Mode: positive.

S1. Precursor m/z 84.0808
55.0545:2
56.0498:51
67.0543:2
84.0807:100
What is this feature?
Ion formula C5H10N+; adduct and structure open. A better scan would help confirm this. Observed at 102 s.
Peak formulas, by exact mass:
55.0545: C4H7+ loss of CH3N
56.0498: C3H6N+ loss of C2H4
67.0543: C5H7+ loss of NH3
84.0807: C5H10N+ precursor

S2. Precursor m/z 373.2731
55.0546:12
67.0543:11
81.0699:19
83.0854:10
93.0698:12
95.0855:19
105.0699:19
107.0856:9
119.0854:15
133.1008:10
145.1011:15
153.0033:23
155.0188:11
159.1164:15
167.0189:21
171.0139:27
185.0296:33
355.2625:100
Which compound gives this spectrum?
[M+H-2H2O]+ of C24H40O5; probably cholic acid, CC(CCC(=O)O)C1CCC2C3C(O)CC4CC(O)CCC4(C)C3CC(O)C12C or a near isomer. Likely class: Steroids and steroid derivatives. Observed at 207 s.
Ranked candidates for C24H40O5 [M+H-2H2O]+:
0.09 cholic acid, CC(CCC(=O)O)C1CCC2C3C(O)CC4CC(O)CCC4(C)C3CC(O)C12C
0.06 CC(CCC(=O)O)C1CCC2C3C(O)CC4(O)CCCCC4(C)C3CC(O)C12C
0.04 avicholic acid, CC(CCC(=O)O)C1C(O)CC2C3C(O)CC4CC(O)CCC4(C)C3CCC21C
0.03 Cygnocholic acid, CC(CCC(=O)O)C1CC(O)C2C3C(O)CC4CC(O)CCC4(C)C3CCC12C
0.78 not listed
Peak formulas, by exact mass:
55.0546: C4H7+
67.0543: C5H7+
81.0699: C6H9+
83.0854: C6H11+
93.0698: C7H9+
95.0855: C7H11+
105.0699: C8H9+
107.0856: C8H11+
119.0854: C9H11+
133.1008: C10H13+
145.1011: C11H13+
159.1164: C12H15+
355.2625: C24H35O2+ loss of H2O

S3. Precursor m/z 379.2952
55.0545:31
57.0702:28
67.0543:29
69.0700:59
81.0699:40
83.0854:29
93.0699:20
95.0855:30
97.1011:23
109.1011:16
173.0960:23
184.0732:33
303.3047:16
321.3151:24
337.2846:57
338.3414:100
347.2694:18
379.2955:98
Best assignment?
Losses from the precursor: CH4O to 347.2694, C2H2O to 337.2846. Low-mass fragments fit 109.1011 C8H13+, 97.1011 C7H13+, 95.0855 C7H11+, 93.0699 C7H9+, 83.0854 C6H11+, 81.0699 C6H9+, 69.0700 C5H9+, 67.0543 C5H7+, 57.0702 C4H9+, 55.0545 C4H7+. Observed at 215 s.

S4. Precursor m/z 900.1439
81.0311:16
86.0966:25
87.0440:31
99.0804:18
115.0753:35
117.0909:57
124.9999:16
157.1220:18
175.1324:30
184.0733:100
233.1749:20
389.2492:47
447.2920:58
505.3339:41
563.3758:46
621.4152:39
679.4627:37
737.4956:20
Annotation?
Low-mass fragments fit 157.1220 C9H17O2+, 117.0909 C6H13O2+, 115.0753 C6H11O2+, 99.0804 C6H11O+, 87.0440 C4H7O2+, 86.0966 C5H12N+. Observed at 250 s.

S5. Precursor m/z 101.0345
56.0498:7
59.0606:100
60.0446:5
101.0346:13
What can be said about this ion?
Ion formula C3H5N2O2+; adduct and structure open. A better scan would help confirm this. Much of the strong signal is not assigned to this ion. Observed at 319 s.

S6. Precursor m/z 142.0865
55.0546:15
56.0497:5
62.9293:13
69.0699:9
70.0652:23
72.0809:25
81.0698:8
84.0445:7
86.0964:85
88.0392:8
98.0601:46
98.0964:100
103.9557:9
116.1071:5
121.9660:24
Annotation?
Ion formula probably C7H12NO2+. Observed at 333 s.
Peak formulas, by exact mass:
55.0546: C4H7+ loss of C3H5NO2
56.0497: C3H6N+ loss of C4H6O2
69.0699: C5H9+ loss of C2H3NO2
70.0652: C4H8N+ loss of C3H4O2
72.0809: C4H10N+ loss of C3H2O2
81.0698: C6H9+ loss of CH3NO2
84.0445: C4H6NO+ loss of C3H6O
86.0964: C5H12N+ loss of C2O2
88.0392: C3H6NO2+ loss of C4H6
98.0601: C5H8NO+ loss of C2H4O
98.0964: C6H12N+ loss of CO2

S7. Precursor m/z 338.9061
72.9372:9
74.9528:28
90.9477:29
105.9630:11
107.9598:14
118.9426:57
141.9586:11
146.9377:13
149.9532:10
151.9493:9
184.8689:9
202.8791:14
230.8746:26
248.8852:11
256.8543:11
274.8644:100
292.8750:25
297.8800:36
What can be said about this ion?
Reads as inorganic or metal-containing ion. Observed at 355 s.

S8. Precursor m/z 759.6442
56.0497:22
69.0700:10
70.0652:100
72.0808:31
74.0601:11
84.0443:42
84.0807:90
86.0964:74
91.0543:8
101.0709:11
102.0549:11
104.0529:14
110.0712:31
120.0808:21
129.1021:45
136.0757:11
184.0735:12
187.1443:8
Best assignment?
Candidate ion formulas, none certain: C43H87N2O8+ 0.71. Under C43H87N2O8+: fragment formulas: 187.1443 C9H19N2O2+, 136.0757 C8H10NO+, 129.1021 C6H13N2O+, 120.0808 C8H10N+, 102.0549 C4H8NO2+, 101.0709 C4H9N2O+, 91.0543 C7H7+, 86.0964 C5H12N+, 84.0807 C5H10N+, 84.0443 C4H6NO+, 74.0601 C3H8NO+, 72.0808 C4H10N+, 70.0652 C4H8N+, 69.0700 C5H9+, 56.0497 C3H6N+. Observed at 362 s.

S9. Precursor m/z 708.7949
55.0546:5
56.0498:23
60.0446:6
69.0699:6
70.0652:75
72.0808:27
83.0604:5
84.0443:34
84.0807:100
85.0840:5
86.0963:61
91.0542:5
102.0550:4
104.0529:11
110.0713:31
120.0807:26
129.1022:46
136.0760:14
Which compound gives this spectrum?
Low-mass fragments fit 136.0760 C8H10NO+, 129.1022 C6H13N2O+, 120.0807 C8H10N+, 110.0713 C5H8N3+, 91.0542 C7H7+, 86.0963 C5H12N+, 84.0807 C5H10N+, 84.0443 C4H6NO+, 72.0808 C4H10N+, 70.0652 C4H8N+, 69.0699 C5H9+, 60.0446 C2H6NO+, 56.0498 C3H6N+, 55.0546 C4H7+. Often a marker: 120.0807 (phenylalanine immonium), 110.0713 (histidine immonium), 86.0963 (leucine or isoleucine immonium); isomers are possible. Observed at 367 s.

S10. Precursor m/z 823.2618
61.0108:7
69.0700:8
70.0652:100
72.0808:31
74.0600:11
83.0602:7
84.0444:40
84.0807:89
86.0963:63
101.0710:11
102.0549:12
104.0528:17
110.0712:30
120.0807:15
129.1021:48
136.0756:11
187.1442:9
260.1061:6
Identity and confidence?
Low-mass fragments fit 136.0756 C8H10NO+, 129.1021 C6H13N2O+, 120.0807 C8H10N+, 110.0712 C5H8N3+, 102.0549 C4H8NO2+, 101.0710 C4H9N2O+, 86.0963 C5H12N+, 84.0807 C5H10N+, 84.0444 C4H6NO+, 83.0602 C4H7N2+, 74.0600 C3H8NO+, 72.0808 C4H10N+, 70.0652 C4H8N+, 69.0700 C5H9+. Often a marker: 120.0807 (phenylalanine immonium), 110.0712 (histidine immonium), 86.0963 (leucine or isoleucine immonium); isomers are possible. Observed at 369 s.

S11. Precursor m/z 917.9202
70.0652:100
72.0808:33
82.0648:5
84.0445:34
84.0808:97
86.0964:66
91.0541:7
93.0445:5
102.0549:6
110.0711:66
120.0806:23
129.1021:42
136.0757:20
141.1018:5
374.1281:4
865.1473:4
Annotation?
Low-mass fragments fit 141.1018 C7H13N2O+, 136.0757 C8H10NO+, 129.1021 C6H13N2O+, 120.0806 C8H10N+, 110.0711 C5H8N3+, 102.0549 C4H8NO2+, 91.0541 C7H7+, 86.0964 C5H12N+, 84.0808 C5H10N+, 84.0445 C4H6NO+, 72.0808 C4H10N+, 70.0652 C4H8N+. Often a marker: 136.0757 (tyrosine immonium), 120.0806 (phenylalanine immonium), 110.0711 (histidine immonium); isomers are possible. Observed at 374 s.

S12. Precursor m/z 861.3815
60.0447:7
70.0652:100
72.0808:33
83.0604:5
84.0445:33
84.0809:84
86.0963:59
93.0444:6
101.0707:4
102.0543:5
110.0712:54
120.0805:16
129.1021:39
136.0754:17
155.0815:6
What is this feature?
Low-mass fragments fit 155.0815 C7H11N2O2+, 136.0754 C8H10NO+, 129.1021 C6H13N2O+, 120.0805 C8H10N+, 110.0712 C5H8N3+, 93.0444 C5H5N2+, 86.0963 C5H12N+, 84.0809 C5H10N+, 84.0445 C4H6NO+, 72.0808 C4H10N+, 70.0652 C4H8N+, 60.0447 C2H6NO+. Often a marker: 136.0754 (tyrosine immonium), 120.0805 (phenylalanine immonium), 110.0712 (histidine immonium); isomers are possible. Observed at 375 s.

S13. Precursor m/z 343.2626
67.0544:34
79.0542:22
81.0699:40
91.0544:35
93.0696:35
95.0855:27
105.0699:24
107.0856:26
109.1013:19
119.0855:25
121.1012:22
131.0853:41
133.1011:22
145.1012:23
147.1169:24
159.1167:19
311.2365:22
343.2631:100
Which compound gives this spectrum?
Losses from the precursor: CH4O to 311.2365. Low-mass fragments fit 159.1167 C12H15+, 147.1169 C11H15+, 145.1012 C11H13+, 133.1011 C10H13+, 131.0853 C10H11+, 121.1012 C9H13+, 119.0855 C9H11+, 109.1013 C8H13+, 107.0856 C8H11+, 105.0699 C8H9+, 95.0855 C7H11+, 93.0696 C7H9+, 91.0544 C7H7+, 81.0699 C6H9+, 79.0542 C6H7+, 67.0544 C5H7+. Often a marker: 91.0544 (benzyl or tropylium); isomers are possible. Observed at 450 s.

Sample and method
Source: Mus musculus
MS platform: Q Exactive
Material: small intestine tissue
Treatment: uninfected control
Setting: ileum
Method: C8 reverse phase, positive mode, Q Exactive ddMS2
Time: 12 days post infection
Distance from anus: 10 cm
Health: healthy
Study: Mice GIMap Small-Intestine Positive
